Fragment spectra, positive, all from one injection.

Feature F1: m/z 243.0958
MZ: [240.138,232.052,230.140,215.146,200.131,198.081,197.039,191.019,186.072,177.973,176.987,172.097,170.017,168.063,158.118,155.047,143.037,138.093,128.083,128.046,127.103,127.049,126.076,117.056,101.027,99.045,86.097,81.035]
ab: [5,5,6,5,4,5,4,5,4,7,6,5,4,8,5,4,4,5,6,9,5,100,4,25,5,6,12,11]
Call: Ion formula probably C10H15N2O5+. Observed at 98 s.
Fragment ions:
- 172.097: C8H14NO3+ (C2HNO2 lost)
- 127.049: C5H7N2O2+
- 99.045: C5H7O2+

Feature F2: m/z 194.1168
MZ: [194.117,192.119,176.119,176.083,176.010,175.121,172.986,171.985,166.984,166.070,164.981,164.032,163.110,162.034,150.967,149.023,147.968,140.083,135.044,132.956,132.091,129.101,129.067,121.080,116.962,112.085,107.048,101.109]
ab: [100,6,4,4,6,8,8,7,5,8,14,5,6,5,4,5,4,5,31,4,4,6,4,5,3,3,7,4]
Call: Ion formula probably C11H16NO2+. Observed at 98 s.

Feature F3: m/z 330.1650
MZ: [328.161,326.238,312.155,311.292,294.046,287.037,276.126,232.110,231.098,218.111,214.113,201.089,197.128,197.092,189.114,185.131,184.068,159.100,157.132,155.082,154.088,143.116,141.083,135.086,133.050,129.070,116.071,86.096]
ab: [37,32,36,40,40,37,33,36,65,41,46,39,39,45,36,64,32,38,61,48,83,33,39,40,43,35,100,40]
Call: Ion formula probably C14H24N3O6+. A better scan would help confirm this. Observed at 98 s.

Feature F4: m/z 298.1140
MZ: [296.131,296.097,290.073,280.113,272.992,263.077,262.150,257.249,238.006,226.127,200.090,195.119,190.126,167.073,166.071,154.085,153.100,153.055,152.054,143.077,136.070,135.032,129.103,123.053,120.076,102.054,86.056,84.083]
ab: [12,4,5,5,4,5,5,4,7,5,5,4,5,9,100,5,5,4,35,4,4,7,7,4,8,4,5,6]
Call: Ion formula probably C11H16N5O5+. Class: Purine nucleosides. Observed at 99 s.
Fragment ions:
- 263.077: C11H11N4O4+ (H2O + NH3 lost)
- 154.085: C8H12NO2+
- 152.054: C4H10NO5+
- 136.070: C3H10N3O3+
- 129.103: C6H13N2O+
- 120.076: C3H10N3O2+

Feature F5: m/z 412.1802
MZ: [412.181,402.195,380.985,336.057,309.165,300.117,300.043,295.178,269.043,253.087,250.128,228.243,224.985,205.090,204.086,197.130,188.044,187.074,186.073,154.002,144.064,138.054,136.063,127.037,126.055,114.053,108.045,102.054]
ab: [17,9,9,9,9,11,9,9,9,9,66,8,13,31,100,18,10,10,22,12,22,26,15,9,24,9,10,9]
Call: Likely formula C16H29NO11 ([M+H]+, ion C16H30NO11+). Class: Organooxygen compounds. Observed at 99 s.
Fragment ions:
- 412.181: precursor
- 250.128: C10H20NO6+
- 204.086: C8H14NO5+
- 138.054: C7H8NO2+
- 126.055: C6H8NO2+
- 108.045: C6H6NO+
- 102.054: C4H8NO2+
Structure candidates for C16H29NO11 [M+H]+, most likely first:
- 19% CCOC1OC(CO)C(O)C(OC2OC(CO)C(O)C(O)C2NC(C)=O)C1O
- 7% COC1OC(CO)C(O)C(OC)C1OC1OC(CO)C(O)C(O)C1NC(C)=O
- 6% COOC1OC(OC2C(O)C(CO)OC(OC)C2NC(C)=O)C(O)C(O)C1C
- 68% none of these

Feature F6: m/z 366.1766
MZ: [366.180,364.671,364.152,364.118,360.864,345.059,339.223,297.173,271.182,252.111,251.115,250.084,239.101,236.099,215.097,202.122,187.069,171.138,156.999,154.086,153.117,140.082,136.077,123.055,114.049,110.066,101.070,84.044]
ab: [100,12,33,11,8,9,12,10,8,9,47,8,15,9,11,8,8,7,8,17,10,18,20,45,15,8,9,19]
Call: Small ions: 171.138 C10H19O2+, 123.055 C6H7N2O+, 101.070 C4H9N2O+, 84.044 C4H6NO+. Commonly read as 84.044 (glutamate or glutamine fragment), though other structures fit. No formula scored well. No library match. Observed at 99 s.

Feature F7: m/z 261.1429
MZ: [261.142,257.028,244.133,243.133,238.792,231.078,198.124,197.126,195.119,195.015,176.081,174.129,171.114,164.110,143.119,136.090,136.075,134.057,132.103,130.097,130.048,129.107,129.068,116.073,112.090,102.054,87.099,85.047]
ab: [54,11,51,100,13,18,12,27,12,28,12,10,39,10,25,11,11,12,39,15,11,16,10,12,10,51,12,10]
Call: Neutral losses: H2O to 243.133, CH2O2 + H2O to 197.126. Small ions: 130.097 C5H12N3O+, 102.054 C4H8NO2+. No formula scored well. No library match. Observed at 100 s.

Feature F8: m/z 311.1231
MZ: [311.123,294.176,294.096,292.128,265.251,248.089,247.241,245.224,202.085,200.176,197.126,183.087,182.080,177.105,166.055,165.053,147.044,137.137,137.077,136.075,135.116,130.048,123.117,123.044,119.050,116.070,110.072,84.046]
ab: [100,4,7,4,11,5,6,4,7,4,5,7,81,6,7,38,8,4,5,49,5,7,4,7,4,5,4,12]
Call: [M+H]+ of C14H18N2O6, probably Glutamyltyrosine, NC(CCC(=O)NC(Cc1ccc(O)cc1)C(=O)O)C(=O)O. Class: Carboxylic acids and derivatives. Observed at 101 s.
Fragment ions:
- 311.123: precursor
- 294.096: C14H16NO6+ (NH3 lost)
- 202.085: C12H12NO2+
- 183.087: C6H15O6+
- 182.080: C9H12NO3+ (*NC(Cc1ccc(O)cc1)C(=O)O)
- 147.044: C9H7O2+
- 136.075: C8H10NO+ tyrosine immonium
- 135.116: C10H15+
- 123.117: C9H15+
- 123.044: C7H7O2+
- 116.070: C5H10NO2+
Structure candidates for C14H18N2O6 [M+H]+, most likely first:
- 84% Glutamyltyrosine, NC(CCC(=O)NC(Cc1ccc(O)cc1)C(=O)O)C(=O)O
- 16% none of these

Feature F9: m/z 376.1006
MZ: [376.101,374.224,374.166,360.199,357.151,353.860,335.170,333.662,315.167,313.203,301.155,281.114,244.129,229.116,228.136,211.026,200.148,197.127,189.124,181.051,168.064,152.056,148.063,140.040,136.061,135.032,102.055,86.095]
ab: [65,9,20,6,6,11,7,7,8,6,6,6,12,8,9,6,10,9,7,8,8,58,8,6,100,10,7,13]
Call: Likely formula C12H18N5O7P ([M+H]+, ion C12H19N5O7P+). A better scan would help confirm this. Observed at 101 s.
Fragment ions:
- 376.101: precursor
- 244.129: C10H18N3O4+
- 197.127: C10H17N2O2+
- 152.056: C5H6N5O+
- 102.055: C4H8NO2+
Structure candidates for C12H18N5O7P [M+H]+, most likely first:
- 8% COC1C(O)C(CO)OC1(OP(C)(=O)O)n1cnc2c(N)ncnc21
- 6% COP(=O)(COC1(n2cnc3c(N)ncnc32)OCC(O)C1O)OC
- 4% CCOP(=O)(O)OC1C(CO)OC(n2cnc3c(N)ncnc32)C1O (in silico)
- 3% COP(=O)(O)COC1C(O)C(CO)OC1n1cnc2c(N)ncnc21
- 3% CCOP(=O)(O)OCC1OC(n2cnc3c(N)ncnc32)C(O)C1O
- 76% none of these

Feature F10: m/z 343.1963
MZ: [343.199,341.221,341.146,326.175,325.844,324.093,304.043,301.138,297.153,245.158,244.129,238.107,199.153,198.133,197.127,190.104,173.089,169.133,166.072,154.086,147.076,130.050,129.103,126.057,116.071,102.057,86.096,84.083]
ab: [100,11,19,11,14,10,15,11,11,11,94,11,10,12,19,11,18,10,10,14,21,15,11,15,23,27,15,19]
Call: Small ions: 154.086 C8H12NO2+, 147.076 C5H11N2O3+, 130.050 C5H8NO3+, 129.103 C6H13N2O+, 116.071 C5H10NO2+, 86.096 C5H12N+. Commonly read as 86.096 (leucine or isoleucine immonium), though other structures fit. No formula scored well. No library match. Observed at 101 s.

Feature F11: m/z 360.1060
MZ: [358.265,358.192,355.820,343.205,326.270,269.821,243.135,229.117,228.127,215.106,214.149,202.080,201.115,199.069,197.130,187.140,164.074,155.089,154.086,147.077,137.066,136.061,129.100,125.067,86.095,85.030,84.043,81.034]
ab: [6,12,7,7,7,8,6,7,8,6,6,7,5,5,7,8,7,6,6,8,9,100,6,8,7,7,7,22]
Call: Tentatively CCOP(=O)(O)OCC1OC(n2cnc3c(N)ncnc32)CC1O or a related isomer (C12H18N5O6P, [M+H]+). A better scan would help confirm this. Observed at 102 s.
Fragment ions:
- 154.086: C8H12NO2+
- 136.061: C5H6N5+
- 81.034: C5H5O+
Structure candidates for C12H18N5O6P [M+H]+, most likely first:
- 36% CCOP(=O)(O)OCC1OC(n2cnc3c(N)ncnc32)CC1O
- 64% none of these

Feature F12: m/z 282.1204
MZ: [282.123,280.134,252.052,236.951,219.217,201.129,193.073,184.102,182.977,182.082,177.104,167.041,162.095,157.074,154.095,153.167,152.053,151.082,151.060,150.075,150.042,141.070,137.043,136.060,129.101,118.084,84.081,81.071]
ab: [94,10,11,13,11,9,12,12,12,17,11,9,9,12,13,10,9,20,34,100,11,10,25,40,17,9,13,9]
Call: Small ions: 141.070 C11H9+, 84.081 C5H10N+. No formula scored well. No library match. Observed at 102 s.

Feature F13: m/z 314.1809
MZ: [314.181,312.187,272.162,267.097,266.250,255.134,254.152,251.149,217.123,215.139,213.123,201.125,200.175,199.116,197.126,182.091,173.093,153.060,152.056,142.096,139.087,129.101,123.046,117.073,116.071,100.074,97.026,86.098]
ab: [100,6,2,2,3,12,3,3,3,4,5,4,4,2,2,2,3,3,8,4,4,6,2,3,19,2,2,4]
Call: Small ions: 139.087 C7H11N2O+. No formula scored well. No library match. Observed at 103 s.

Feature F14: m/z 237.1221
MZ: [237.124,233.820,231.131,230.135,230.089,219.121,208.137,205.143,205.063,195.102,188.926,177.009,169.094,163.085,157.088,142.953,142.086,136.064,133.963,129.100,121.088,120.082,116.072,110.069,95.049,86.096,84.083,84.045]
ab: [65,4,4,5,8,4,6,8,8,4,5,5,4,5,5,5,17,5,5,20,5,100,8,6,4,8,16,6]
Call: Composition C12H17N2O3+; not identified further. A better scan would help confirm this. Observed at 103 s.

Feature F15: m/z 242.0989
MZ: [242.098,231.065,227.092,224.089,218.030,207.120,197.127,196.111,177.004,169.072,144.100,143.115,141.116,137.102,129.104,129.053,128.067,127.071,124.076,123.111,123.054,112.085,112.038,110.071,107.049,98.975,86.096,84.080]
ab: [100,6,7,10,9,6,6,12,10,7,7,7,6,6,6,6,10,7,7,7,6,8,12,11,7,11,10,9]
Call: Composition C9H17NNaO5+; not identified further. Another ion of the same compound would help confirm this. Observed at 104 s.

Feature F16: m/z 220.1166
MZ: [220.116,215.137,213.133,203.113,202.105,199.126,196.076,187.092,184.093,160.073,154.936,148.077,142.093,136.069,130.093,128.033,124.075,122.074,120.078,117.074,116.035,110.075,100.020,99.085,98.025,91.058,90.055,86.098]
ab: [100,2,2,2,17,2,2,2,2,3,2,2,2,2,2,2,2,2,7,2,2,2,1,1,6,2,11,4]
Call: Ion formula probably C9H18NO5+. Observed at 105 s.

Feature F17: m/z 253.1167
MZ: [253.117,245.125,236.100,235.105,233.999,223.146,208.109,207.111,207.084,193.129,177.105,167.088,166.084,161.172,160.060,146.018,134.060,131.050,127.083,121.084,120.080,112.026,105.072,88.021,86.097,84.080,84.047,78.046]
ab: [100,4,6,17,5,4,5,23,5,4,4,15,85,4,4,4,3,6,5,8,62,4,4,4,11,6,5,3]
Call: Composition C12H17N2O4+; not identified further. A better scan would help confirm this. Observed at 105 s.

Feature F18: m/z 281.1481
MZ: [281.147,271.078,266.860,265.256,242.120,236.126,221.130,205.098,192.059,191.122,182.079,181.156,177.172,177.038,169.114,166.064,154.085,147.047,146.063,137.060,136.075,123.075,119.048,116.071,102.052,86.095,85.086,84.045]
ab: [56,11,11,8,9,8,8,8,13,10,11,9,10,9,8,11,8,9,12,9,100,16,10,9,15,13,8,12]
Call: Likely formula C14H20N2O4 ([M+H]+, ion C14H21N2O4+). Class: Carboxylic acids and derivatives. Observed at 106 s.
Fragment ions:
- 281.147: precursor
- 236.126: C13H18NO3+ (CH3NO lost)
- 166.064: C12H8N+
- 137.060: C8H9O2+
- 136.075: C8H10NO+
- 119.048: C8H7O+
- 116.071: C5H10NO2+
- 86.095: C5H12N+
- 84.045: C4H6NO+

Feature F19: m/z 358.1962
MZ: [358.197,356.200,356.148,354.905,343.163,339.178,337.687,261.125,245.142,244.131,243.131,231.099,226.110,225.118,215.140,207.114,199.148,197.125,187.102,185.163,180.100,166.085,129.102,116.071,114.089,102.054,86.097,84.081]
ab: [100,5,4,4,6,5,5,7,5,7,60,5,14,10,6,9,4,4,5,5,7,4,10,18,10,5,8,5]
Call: Composition C16H28N3O6+; not identified further. A better scan would help confirm this. Observed at 106 s.

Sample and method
Organism or sample type: Mus musculus
Mass spectrometer: maXis
Sample: material: feces; treatment: high-fat diet; genotype: wild type; antibiotics: none; extract: ethanol-water (9:1); time: 6 months; method: reverse phase C18, ESI positive, maXis Impact HD; strain: C57Bl/6; health: obese only
Project: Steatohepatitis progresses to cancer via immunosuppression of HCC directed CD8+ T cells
